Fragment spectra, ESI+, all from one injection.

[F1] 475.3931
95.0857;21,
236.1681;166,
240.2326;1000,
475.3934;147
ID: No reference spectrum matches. Formula candidates: C26H55N2O3S+ 0.20. RT = 536 s

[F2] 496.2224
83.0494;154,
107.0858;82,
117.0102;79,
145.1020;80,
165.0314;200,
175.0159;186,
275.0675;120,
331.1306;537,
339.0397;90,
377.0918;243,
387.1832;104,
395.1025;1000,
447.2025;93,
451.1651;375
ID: Tentative composition C21H40NO8P2+. Estimated probability 0.51. RT = 503 s.
Peaks:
83.0494 C5H7O+
107.0858 C8H11+
145.1020 C11H13+
165.0314 C5H10O4P+
175.0159 C6H8O4P+
339.0397 C11H17O8P2+ loss of C10H23N
395.1025 C15H25O8P2+ loss of C6H15N
451.1651 C19H33O8P2+ loss of C2H7N

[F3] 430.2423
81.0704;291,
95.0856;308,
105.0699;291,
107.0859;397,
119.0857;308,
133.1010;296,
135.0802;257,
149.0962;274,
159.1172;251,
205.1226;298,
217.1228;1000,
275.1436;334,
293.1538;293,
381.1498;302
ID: Tentative composition C21H36NO8+. This ion alone may not settle the call. Estimated probability 0.83. RT = 559 s.
Peaks:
81.0704 C6H9+
95.0856 C7H11+
105.0699 C8H9+
107.0859 C8H11+
119.0857 C9H11+
133.1010 C10H13+
135.0802 C9H11O+
149.0962 C10H13O+
159.1172 C12H15+
205.1226 C13H17O2+
217.1228 C14H17O2+

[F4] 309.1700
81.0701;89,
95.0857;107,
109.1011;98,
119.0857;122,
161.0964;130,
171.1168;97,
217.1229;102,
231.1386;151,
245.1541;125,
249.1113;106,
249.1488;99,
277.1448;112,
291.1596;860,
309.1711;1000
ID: Composition C17H25O5+; not identified further. This scan alone may not settle the call. Estimated probability 0.95. RT = 543 s.
Peaks:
81.0701 C6H9+
95.0857 C7H11+
109.1011 C8H13+
119.0857 C9H11+ loss of C8H14O5
161.0964 C11H13O+ loss of C6H12O4
171.1168 C13H15+ loss of C4H10O5
217.1229 C14H17O2+ loss of C3H8O3
231.1386 C15H19O2+ loss of C2H6O3
245.1541 C16H21O2+ loss of CH2O2 + H2O
249.1488 C15H21O3+ loss of C2H4O2
291.1596 C17H23O4+ loss of H2O
309.1711 precursor

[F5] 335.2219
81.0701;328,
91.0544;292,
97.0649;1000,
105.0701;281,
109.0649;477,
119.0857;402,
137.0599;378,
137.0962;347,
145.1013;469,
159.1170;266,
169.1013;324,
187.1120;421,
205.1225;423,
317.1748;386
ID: C20H31O4+; most likely C20H30O4 as [M+H]+. No structure assigned. Estimated probability 0.85. RT = 455 s.
Peaks:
81.0701 C6H9+
91.0544 C7H7+
97.0649 C6H9O+
105.0701 C8H9+
109.0649 C7H9O+
119.0857 C9H11+
137.0599 C8H9O2+ loss of C12H22O2
137.0962 C9H13O+ loss of C11H18O3
145.1013 C11H13+ loss of C9H18O4
159.1170 C12H15+ loss of C8H16O4
169.1013 C13H13+ loss of C7H18O4
187.1120 C13H15O+ loss of C7H16O3
205.1225 C13H17O2+ loss of C7H14O2

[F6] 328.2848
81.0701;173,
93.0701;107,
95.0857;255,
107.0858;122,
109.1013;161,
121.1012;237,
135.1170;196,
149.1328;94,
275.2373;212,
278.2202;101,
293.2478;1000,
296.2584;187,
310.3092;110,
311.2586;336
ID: Tentatively the lipid FA 19:2;O (C19H34O3, [M+NH4]+). Estimated probability 0.50. RT = 637 s.
Peaks:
81.0701 C6H9+
93.0701 C7H9+
95.0857 C7H11+
107.0858 C8H11+
109.1013 C8H13+
121.1012 C9H13+
135.1170 C10H15+ loss of C9H23NO3
149.1328 C11H17+ loss of C8H21NO3
275.2373 C19H31O+ loss of 2 H2O + NH3
293.2478 C19H33O2+ loss of H2O + NH3
296.2584 C18H34NO2+ loss of CH4O
311.2586 C19H35O3+ loss of NH3

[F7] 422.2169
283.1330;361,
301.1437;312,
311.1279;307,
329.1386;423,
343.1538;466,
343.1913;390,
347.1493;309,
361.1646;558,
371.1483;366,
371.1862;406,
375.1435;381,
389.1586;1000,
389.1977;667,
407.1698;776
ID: Probably not a sample metabolite as such: calcium adduct ion, CaC16H36N3O7+. Estimated probability 0.54. RT = 402 s

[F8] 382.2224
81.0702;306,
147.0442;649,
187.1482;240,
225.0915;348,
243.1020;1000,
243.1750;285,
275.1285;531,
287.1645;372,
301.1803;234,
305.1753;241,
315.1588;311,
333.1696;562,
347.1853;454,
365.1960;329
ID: Tentative composition C20H32NO6+. Estimated probability 0.81. RT = 546 s.
Peaks:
81.0702 C6H9+
147.0442 C9H7O2+
187.1482 C14H19+ loss of C6H13NO6
243.1750 C17H23O+ loss of C3H9NO5
287.1645 C18H23O3+ loss of C2H9NO3
301.1803 C19H25O3+ loss of CH7NO3
305.1753 C18H25O4+ loss of C2H7NO2
315.1588 C19H23O4+ loss of CH9NO2
333.1696 C19H25O5+ loss of CH7NO
347.1853 C20H27O5+ loss of H2O + NH3
365.1960 C20H29O6+ loss of NH3

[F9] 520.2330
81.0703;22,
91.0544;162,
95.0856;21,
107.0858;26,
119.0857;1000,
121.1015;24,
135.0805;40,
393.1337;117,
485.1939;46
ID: Tentative composition C30H34NO7+. Estimated probability 0.53. RT = 626 s.
Peaks:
91.0544 C7H7+
119.0857 C9H11+
393.1337 C23H21O6+ loss of C7H13NO

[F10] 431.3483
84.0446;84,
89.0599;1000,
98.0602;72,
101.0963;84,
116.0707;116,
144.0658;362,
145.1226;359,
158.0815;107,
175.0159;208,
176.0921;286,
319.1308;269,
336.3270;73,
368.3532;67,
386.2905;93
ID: Tentative composition C23H47N2O5+. Estimated probability 0.56. RT = 650 s.
Peaks:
84.0446 C4H6NO+
98.0602 C5H8NO+
101.0963 C6H13O+
116.0707 C5H10NO2+
144.0658 C6H10NO3+
145.1226 C8H17O2+
158.0815 C7H12NO3+
176.0921 C7H14NO4+
336.3270 C22H42NO+ loss of CH5NO4
386.2905 C21H40NO5+ loss of C2H7N

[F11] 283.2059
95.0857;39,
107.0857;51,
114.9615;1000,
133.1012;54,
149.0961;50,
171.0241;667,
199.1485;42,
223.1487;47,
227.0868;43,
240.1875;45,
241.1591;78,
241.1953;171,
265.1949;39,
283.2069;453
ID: Composition C20H27O+; not identified further. Much of the strong signal is not assigned to this ion. RT = 625 s

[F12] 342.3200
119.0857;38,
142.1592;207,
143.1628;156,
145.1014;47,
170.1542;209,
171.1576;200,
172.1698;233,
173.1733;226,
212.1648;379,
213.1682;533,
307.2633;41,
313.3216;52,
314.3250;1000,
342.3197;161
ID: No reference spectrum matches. No confident formula. Mass differences fit CO to 314.3250. Fragments with one fitting formula: 142.1592 C9H20N+. RT = 620 s

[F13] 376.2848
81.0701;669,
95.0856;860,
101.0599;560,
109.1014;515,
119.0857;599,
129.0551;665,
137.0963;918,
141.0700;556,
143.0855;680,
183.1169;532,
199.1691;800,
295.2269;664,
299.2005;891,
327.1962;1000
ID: Composition C23H38NO3+; not identified further. Estimated probability 0.99. RT = 636 s.
Peaks:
81.0701 C6H9+
95.0856 C7H11+
101.0599 C5H9O2+
109.1014 C8H13+
119.0857 C9H11+
129.0551 C6H9O3+
137.0963 C9H13O+
141.0700 C11H9+
143.0855 C11H11+
183.1169 C14H15+ loss of C9H23NO3
199.1691 C12H23O2+ loss of C11H15NO
295.2269 C18H31O3+ loss of C5H7N
299.2005 C20H27O2+ loss of C3H11NO

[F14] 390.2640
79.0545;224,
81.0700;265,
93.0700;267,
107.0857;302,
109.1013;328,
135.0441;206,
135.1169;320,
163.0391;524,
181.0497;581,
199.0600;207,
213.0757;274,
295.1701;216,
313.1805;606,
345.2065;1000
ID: Tentative composition C23H36NO4+. Estimated probability 0.52. RT = 633 s.
Peaks:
79.0545 C6H7+
81.0700 C6H9+
93.0700 C7H9+
107.0857 C8H11+
109.1013 C8H13+
135.0441 C8H7O2+
135.1169 C10H15+
163.0391 C9H7O3+
181.0497 C9H9O4+
295.1701 C20H23O2+ loss of C3H13NO2
313.1805 C20H25O3+ loss of C3H11NO
345.2065 C21H29O4+ loss of C2H7N

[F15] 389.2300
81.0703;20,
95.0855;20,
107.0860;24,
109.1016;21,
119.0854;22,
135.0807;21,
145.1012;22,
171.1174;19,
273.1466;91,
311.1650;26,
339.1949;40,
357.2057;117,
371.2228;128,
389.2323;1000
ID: C21H34NaO5+; most likely C21H34O5 as [M+Na]+. No structure assigned. Estimated probability 0.86. RT = 506 s.
Peaks:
81.0703 C6H9+
95.0855 C7H11+
107.0860 C8H11+
109.1016 C8H13+
119.0854 C9H11+
135.0807 C9H11O+
145.1012 C11H13+
171.1174 C13H15+
273.1466 C15H22NaO3+ loss of C6H12O2
389.2323 precursor

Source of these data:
Source given for the study: Ocean Environmental Samples
MS platform: Q Exactive
Sample metadata: method: Q Exactive
Dataset: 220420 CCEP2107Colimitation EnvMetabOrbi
